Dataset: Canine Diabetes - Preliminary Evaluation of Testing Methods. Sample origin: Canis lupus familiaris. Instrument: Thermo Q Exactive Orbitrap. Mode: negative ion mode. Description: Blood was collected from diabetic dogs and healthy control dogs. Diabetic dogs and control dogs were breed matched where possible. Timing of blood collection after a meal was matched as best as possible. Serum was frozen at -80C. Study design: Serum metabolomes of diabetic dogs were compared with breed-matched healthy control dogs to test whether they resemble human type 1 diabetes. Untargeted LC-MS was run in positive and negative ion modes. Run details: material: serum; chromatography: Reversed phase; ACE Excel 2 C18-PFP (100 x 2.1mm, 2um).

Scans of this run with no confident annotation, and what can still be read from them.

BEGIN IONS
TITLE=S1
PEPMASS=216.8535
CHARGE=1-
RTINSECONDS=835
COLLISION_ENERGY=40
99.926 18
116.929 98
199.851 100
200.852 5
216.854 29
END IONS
Reads as inorganic or metal-containing ion. Confidence 0.80.

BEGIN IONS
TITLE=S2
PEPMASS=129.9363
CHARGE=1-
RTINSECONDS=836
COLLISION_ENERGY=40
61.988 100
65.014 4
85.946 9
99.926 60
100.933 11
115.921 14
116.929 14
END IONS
Reads as inorganic or metal-containing ion. Confidence 0.80.

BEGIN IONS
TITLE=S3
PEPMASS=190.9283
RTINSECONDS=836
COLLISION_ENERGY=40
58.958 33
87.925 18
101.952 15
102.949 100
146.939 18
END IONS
Reads as inorganic or metal-containing ion. Confidence 0.80.

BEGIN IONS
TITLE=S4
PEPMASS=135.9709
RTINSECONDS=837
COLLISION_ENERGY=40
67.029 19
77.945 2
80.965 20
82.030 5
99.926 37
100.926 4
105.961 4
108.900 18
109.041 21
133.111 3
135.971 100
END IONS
Likely formula C2H3NO4S ([M-H]-, ion C2H2NO4S-).

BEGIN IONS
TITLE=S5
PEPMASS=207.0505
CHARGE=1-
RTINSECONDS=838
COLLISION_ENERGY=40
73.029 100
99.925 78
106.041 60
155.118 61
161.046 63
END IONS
Ion formula probably C7H11O7-.

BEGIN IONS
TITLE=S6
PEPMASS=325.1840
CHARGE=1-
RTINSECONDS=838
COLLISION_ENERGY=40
79.957 3
116.929 8
183.012 84 C8H7O3S-
184.019 14 C8H8O3S-•
197.029 13 C9H9O3S-
325.185 100 C18H29O3S- precursor
END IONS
[M-H]- of C18H30O3S; a weak lead is 4-dodecan-6-ylbenzenesulfonic acid, CCCCCCC(CCCCC)c1ccc(S(=O)(=O)O)cc1 or something close to it. Likely class: Benzene and substituted derivatives. Confidence 0.52.
Candidates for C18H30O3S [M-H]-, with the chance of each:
- 4-dodecan-3-ylbenzenesulfonic acid, CCCCCCCCCC(CC)c1ccc(S(=O)(=O)O)cc1 (30%)
- 4-dodecan-2-ylbenzenesulfonic acid, CCCCCCCCCCC(C)c1ccc(S(=O)(=O)O)cc1 (9%)
- 4-dodecan-6-ylbenzenesulfonic acid, CCCCCCC(CCCCC)c1ccc(S(=O)(=O)O)cc1 (3%)
- 4-(4,6,8-trimethylnonan-3-yl)benzenesulfonic acid, CCC(c1ccc(S(=O)(=O)O)cc1)C(C)CC(C)CC(C)C (3%)
- none of these (55%)

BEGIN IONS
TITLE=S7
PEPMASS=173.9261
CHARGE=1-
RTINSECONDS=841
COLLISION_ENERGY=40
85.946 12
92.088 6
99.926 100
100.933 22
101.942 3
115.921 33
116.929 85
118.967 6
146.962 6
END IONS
Reads as inorganic or metal-containing ion. Confidence 0.80.

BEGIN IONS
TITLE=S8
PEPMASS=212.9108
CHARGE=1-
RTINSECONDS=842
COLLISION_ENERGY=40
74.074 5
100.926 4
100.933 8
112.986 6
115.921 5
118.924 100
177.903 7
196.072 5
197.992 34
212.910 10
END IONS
Reads as inorganic or metal-containing ion. Confidence 0.80. The spectrum may be mixed.

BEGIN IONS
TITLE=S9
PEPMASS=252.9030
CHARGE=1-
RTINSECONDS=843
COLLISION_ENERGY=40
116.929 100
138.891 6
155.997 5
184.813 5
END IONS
Reads as inorganic or metal-containing ion. Confidence 0.65.

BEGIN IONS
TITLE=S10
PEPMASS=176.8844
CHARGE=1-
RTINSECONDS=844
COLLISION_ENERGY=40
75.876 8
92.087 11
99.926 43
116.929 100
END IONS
Reads as inorganic or metal-containing ion. Confidence 0.65. The spectrum may be mixed.

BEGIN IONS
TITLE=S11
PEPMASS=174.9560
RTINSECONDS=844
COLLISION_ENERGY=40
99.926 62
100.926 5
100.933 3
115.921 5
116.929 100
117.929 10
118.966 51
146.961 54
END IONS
Reads as inorganic or metal-containing ion. Confidence 0.80.

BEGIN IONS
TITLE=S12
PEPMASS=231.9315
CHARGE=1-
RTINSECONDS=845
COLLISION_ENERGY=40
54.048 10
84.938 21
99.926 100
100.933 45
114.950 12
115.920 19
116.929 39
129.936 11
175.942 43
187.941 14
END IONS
Reads as inorganic or metal-containing ion. Confidence 0.80.

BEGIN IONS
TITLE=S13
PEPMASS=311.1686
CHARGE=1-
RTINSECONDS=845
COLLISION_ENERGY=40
183.012 67 C8H7O3S-
184.021 20 C8H8O3S-•
216.011 2
311.169 100 C17H27O3S- precursor
END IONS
[M-H]- of C17H28O3S; a weak lead is 4-undecan-2-ylbenzenesulfonic acid, CCCCCCCCCC(C)c1ccc(S(=O)(=O)O)cc1 or something close to it. Likely class: Benzene and substituted derivatives. Confidence 0.52.
Candidates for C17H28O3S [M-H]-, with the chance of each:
- 4-undecan-2-ylbenzenesulfonic acid, CCCCCCCCCC(C)c1ccc(S(=O)(=O)O)cc1 (16%)
- 4-undecan-3-ylbenzenesulfonic acid, CCCCCCCCC(CC)c1ccc(S(=O)(=O)O)cc1 (5%)
- C11-LAS, CCCCCCC(CCCC)c1ccc(S(=O)(=O)O)cc1 (4%)
- none of these (75%)

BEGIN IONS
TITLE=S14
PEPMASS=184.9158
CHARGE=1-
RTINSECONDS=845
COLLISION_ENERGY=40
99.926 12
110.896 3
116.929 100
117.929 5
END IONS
Reads as inorganic or metal-containing ion. Confidence 0.80.

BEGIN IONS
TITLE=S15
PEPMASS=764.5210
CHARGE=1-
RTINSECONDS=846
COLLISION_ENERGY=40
78.959 100 O3P-
147.140 56 C8H19O2-
280.764 62
303.231 73
512.381 62
END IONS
Ion formula probably C43H75NO8P-. This scan alone may not settle the call. Confidence 0.69.
